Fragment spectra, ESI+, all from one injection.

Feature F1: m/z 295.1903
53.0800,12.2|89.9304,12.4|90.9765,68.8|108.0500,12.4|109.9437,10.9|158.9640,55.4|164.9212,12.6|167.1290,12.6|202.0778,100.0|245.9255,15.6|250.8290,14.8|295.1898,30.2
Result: Tentative composition C17H27O4+. This ion alone may not settle the call. Much of the strong signal is not assigned to this ion. The spectrum may be mixed. Elutes at 1697 s. CE 21.

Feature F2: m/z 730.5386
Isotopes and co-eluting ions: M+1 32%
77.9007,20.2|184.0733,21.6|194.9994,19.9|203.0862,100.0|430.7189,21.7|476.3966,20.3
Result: C40H77NO8P+; most likely C40H76NO8P as [M+H]+. No structure assigned. Elutes at 1705 s. CE 21.

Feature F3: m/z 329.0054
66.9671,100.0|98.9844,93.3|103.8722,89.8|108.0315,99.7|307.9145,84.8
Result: Likely inorganic or metal-containing ion. Elutes at 1754 s. CE 21.

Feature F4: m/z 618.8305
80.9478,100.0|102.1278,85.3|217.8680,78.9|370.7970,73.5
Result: Likely inorganic or metal-containing ion. Elutes at 1681 s. CE 21.

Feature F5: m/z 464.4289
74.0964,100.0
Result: Tentative composition C29H55N2O2+. The selected precursor is its M+1 isotope peak. The spectrum may be mixed. Elutes at 1676 s. CE 21.

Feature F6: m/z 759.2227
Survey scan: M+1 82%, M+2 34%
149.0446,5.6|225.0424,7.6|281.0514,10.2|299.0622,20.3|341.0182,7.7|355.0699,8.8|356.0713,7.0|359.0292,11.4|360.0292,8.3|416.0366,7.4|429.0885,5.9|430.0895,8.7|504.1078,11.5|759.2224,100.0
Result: No confident match or formula. Elutes at 1713 s. CE 21.

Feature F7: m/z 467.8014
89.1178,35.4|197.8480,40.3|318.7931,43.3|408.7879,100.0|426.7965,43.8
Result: Likely inorganic or metal-containing ion. The spectrum may be mixed. Elutes at 1776 s. CE 21.

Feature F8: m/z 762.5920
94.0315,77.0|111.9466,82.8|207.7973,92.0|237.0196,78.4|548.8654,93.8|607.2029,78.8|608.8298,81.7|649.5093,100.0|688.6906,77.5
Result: Tentative composition C42H83NO8P+. The selected precursor is its M+2 isotope peak. The spectrum may be mixed. Elutes at 1706 s. CE 21.

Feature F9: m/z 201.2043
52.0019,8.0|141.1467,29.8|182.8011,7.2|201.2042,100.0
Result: Ion formula C12H26NO+; adduct and structure open. The selected precursor is its M+1 isotope peak. Elutes at 1680 s. CE 21.

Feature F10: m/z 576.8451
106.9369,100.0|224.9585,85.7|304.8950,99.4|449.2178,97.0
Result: Likely inorganic or metal-containing ion. Elutes at 1680 s. CE 21.

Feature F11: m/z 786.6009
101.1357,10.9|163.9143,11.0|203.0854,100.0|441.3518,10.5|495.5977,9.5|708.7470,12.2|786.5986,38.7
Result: Tentative composition C44H85NO8P+. Elutes at 1724 s. CE 21.

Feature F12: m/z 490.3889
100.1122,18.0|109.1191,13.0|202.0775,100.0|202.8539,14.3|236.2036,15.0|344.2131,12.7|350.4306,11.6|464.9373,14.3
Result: Tentative composition C30H52NO4+. Elutes at 1722 s. CE 21.

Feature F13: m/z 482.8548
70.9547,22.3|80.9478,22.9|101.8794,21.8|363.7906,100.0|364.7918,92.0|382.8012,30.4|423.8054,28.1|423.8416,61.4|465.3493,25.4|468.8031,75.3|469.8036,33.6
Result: Likely inorganic or metal-containing ion. Elutes at 1689 s. CE 21.

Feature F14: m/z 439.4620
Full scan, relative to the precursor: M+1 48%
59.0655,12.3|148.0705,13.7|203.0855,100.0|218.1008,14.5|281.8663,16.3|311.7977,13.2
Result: Candidate ion formulas, none certain: C28H59N2O+ (35% of fragment height). Elutes at 1667 s. CE 21.

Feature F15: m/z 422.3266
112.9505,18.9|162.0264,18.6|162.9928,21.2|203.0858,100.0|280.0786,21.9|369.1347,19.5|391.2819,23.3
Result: No annotation. Elutes at 1678 s. CE 21.

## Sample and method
Organism: Homo sapiens; human cytomegalovirus
Acquired on: Thermo Orbitrap Exploris 240
Material: cultured primary fibroblast cells
Treatment: HCMV infection with vehicle (water)
Strain: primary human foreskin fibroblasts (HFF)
Time: 72 hours post infection
Method: positive mode, reversed phase C18
Sample metadata: dna synthesis inhibtor: H20 Time
Title: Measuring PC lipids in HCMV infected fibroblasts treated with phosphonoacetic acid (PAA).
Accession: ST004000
